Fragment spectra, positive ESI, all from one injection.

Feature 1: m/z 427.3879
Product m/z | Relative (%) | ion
145.063 | 4 | 
147.079 | 5 | 
158.070 | 6 | 
159.079 | 3 | 
161.095 | 4 | 
163.074 | 5 | 
172.087 | 9 | 
205.121 | 100 | C13H17O2+
206.126 | 13 | 
207.125 | 3 | 
324.326 | 22 | C21H42NO+
325.328 | 9 | 
367.219 | 5 | 
427.388 | 6 | C25H51N2O3+ precursor
Identity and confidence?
[M+H]+ of C25H50N2O3; a weak lead is carboxymethyl-dimethyl-[3-(octadecanoylamino)propyl]azanium, CCCCCCCCCCCCCCCCCC(=O)NCCC[N+](C)(C)CC(=O)[O-] or something close to it. A better scan would help confirm this. Observed at 6.4 min.
Candidates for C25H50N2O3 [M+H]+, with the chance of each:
  carboxymethyl-dimethyl-[3-(octadecanoylamino)propyl]azanium, CCCCCCCCCCCCCCCCCC(=O)NCCC[N+](C)(C)CC(=O)[O-], p=0.56
  other, p=0.44

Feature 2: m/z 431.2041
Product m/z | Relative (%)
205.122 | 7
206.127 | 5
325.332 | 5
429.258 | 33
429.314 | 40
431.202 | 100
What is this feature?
Best ion formula, uncertain: C22H32NaO7+. A better scan would help confirm this. Observed at 6.5 min.

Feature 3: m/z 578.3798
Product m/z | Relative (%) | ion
132.104 | 4 | 
135.082 | 5 | 
140.106 | 5 | C8H14NO+
182.155 | 5 | 
200.165 | 32 | C11H22NO2+
210.148 | 16 | C12H20NO2+
228.159 | 49 | C12H22NO3+
229.163 | 8 | 
284.187 | 7 | 
328.212 | 17 | C17H30NO5+
399.285 | 14 | C21H39N2O5+
427.273 | 5 | C26H37NO4+•
560.374 | 6 | 
578.380 | 100 | C31H52N3O7+ precursor
Identity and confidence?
Best ion formula, uncertain: C31H52N3O7+. Observed at 6.5 min.

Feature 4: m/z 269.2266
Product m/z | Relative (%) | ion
105.070 | 22 | C8H9+
128.060 | 11 | 
145.101 | 11 | C11H13+
146.101 | 14 | 
147.114 | 19 | 
157.100 | 16 | C12H13+
159.116 | 14 | C12H15+
161.133 | 15 | C12H17+
171.120 | 19 | 
173.133 | 21 | C13H17+ (loss of C7H12)
187.148 | 11 | C14H19+ (loss of C6H10)
199.148 | 18 | C15H19+ (loss of C5H10)
213.163 | 21 | C16H21+ (loss of C4H8)
269.226 | 100 | C20H29+ precursor
What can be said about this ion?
The ion is C20H29+. A better scan would help confirm this. Observed at 6.5 min.

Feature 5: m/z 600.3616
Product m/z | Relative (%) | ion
210.148 | 3 | C12H20NO2+
232.131 | 3 | 
301.152 | 12 | C15H22N2NaO3+
316.150 | 3 | 
319.165 | 3 | 
373.209 | 14 | C19H30N2NaO4+
374.210 | 2 | 
391.217 | 4 | 
415.220 | 32 | 
416.228 | 10 | 
429.274 | 4 | 
487.284 | 9 | 
488.286 | 5 | 
600.362 | 100 | C31H51N3NaO7+ precursor
What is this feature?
Best ion formula, uncertain: C31H51N3NaO7+. This ion alone may not settle the call. Observed at 6.5 min.

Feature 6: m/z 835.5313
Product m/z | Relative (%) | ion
309.219 | 6 | C20H30NaO+
369.239 | 80 | C22H34NaO3+
370.243 | 19 | 
371.247 | 3 | 
427.241 | 3 | 
429.261 | 100 | 
430.262 | 30 | 
431.199 | 4 | 
431.267 | 4 | 
432.274 | 2 | 
601.359 | 2 | 
Identity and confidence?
Best ion formula, uncertain: C48H76NaO10+. Observed at 6.5 min.

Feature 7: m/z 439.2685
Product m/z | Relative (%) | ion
123.083 | 12 | 
135.076 | 6 | 
137.097 | 6 | C9H13O+
137.132 | 7 | C10H17+
139.074 | 8 | 
161.097 | 7 | 
179.142 | 7 | C12H19O+
207.174 | 6 | C14H23O+
221.190 | 100 | C15H25O+
222.193 | 28 | 
277.215 | 7 | C18H29O2+
319.226 | 17 | C20H31O3+
323.165 | 6 | C21H23O3+
439.268 | 11 | C24H39O7+ precursor
What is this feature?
Best ion formula, uncertain: C24H39O7+. Observed at 6.5 min.

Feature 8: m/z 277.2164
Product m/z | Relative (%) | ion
105.070 | 9 | C8H9+
107.086 | 16 | C8H11+
119.086 | 10 | C9H11+
121.102 | 15 | C9H13+
135.116 | 13 | C10H15+
147.118 | 9 | C11H15+
149.025 | 9 | 
149.132 | 15 | C11H17+
163.149 | 13 | C12H19+
175.149 | 12 | C13H19+
221.153 | 10 | C14H21O2+ (loss of C4H8)
235.167 | 9 | 
259.208 | 10 | 
277.216 | 100 | C18H29O2+ precursor
Best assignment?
The ion is C18H29O2+. Class: Fatty Acyls. A better scan would help confirm this. Observed at 6.9 min.

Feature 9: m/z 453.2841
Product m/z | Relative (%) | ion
95.084 | 3 | 
109.065 | 4 | 
111.081 | 4 | 
123.082 | 11 | 
137.096 | 6 | C9H13O+
179.106 | 4 | C11H15O2+
203.180 | 4 | C15H23+
207.175 | 4 | 
221.191 | 100 | C15H25O+
222.194 | 14 | 
227.094 | 3 | 
277.213 | 5 | 
319.226 | 9 | C20H31O3+
453.284 | 19 | C25H41O7+ precursor
What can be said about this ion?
Best ion formula, uncertain: C25H41O7+. Observed at 6.9 min.

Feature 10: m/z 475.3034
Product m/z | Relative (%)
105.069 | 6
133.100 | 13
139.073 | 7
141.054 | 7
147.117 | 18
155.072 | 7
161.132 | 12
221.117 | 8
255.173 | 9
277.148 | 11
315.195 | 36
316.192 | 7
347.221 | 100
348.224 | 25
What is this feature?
Low-mass fragments fit 161.132 C12H17+, 147.117 C11H15+. Observed at 7.0 min.

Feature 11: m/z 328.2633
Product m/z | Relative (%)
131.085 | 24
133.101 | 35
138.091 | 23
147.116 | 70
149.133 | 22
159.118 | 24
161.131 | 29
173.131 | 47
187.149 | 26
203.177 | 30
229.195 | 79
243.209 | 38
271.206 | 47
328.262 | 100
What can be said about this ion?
Tentative formulas, best first: C22H34NO+, score 0.68. Under C22H34NO+: fragments: 271.206 C19H27O+, 243.209 C18H27+, 229.195 C17H25+, 159.118 C12H15+, 149.133 C11H17+, 147.116 C11H15+, 138.091 C8H12NO+, 133.101 C10H13+, 131.085 C10H11+. Observed at 7.7 min.

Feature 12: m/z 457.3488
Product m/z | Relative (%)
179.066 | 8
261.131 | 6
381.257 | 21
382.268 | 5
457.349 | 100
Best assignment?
Best ion formula, uncertain: C24H50NaO6+. This ion alone may not settle the call. Observed at 7.8 min.

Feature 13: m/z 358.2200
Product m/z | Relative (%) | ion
97.011 | 9 | C5H5S+
152.053 | 38 | C8H10NS+
153.060 | 16 | C8H11NS+•
164.052 | 16 | C9H10NS+
165.053 | 10 | 
178.066 | 11 | C13H8N+
179.077 | 11 | C10H13NS+•
218.098 | 17 | C13H16NS+
232.121 | 8 | 
258.134 | 16 | 
259.135 | 12 | 
326.192 | 93 | C21H28NS+ (loss of CH4O)
327.198 | 9 | 
358.220 | 100 | C22H32NOS+ precursor
What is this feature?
Likely formula C22H31NOS ([M+H]+, ion C22H32NOS+). Observed at 8.7 min.
Candidates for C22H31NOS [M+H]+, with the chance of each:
  C=CCC(CCC=CC=CCCC=Cc1csc(C2CC2C)n1)OC (in silico), p=0.11
  C=CCC(O)CCC(C)=CC=CCCC=Cc1csc(C2CC2C)n1, p=0.10
  other, p=0.79

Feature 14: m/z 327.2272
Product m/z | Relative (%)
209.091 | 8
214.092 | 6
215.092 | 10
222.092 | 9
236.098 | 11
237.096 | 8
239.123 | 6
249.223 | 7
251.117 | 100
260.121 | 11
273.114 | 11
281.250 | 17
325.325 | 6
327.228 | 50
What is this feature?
Best ion formula, uncertain: C20H32NaO2+. A better scan would help confirm this. Much of the strong signal is not assigned to this ion. Observed at 8.9 min.

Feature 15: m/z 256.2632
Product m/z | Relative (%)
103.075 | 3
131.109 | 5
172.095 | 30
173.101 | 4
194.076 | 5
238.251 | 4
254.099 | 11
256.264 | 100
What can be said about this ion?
Best ion formula, uncertain: C16H34NO+. Observed at 9.1 min.

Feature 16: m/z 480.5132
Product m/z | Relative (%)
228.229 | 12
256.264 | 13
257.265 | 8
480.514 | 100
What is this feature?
Best ion formula, uncertain: C32H66NO+. A better scan would help confirm this. Observed at 10.4 min.

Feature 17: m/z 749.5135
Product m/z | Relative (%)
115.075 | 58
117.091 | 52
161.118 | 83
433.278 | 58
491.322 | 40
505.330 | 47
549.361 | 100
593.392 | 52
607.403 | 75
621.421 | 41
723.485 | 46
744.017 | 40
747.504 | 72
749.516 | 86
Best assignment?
Low-mass fragments fit 117.091 C6H13O2+. Observed at 10.9 min.

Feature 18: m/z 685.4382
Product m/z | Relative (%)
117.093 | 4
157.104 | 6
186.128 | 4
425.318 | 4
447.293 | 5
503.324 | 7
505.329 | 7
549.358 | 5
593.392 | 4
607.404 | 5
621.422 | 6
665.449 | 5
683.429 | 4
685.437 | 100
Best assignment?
The ion is C42H63NaO4P+. This ion alone may not settle the call. Observed at 11.2 min.

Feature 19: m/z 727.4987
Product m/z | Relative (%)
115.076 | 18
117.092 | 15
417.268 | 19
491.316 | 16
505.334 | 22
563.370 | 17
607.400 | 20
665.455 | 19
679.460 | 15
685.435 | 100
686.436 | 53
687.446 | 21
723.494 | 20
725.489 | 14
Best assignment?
Low-mass fragments fit 117.092 C6H13O2+, 115.076 C6H11O2+. Observed at 11.3 min.

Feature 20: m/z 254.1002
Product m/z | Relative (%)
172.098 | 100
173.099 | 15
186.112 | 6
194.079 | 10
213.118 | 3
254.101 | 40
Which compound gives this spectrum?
Best ion formula, uncertain: C10H17NNaO5+. A better scan would help confirm this. Observed at 11.8 min.

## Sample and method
Species: Cyanobacteria
Instrument: maXis
Study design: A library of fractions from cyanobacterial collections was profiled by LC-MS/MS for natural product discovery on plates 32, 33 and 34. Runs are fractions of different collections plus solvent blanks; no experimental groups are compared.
Project: Cyanobacteria Plate 32 33 34
Keywords: cyanobacterial extracts
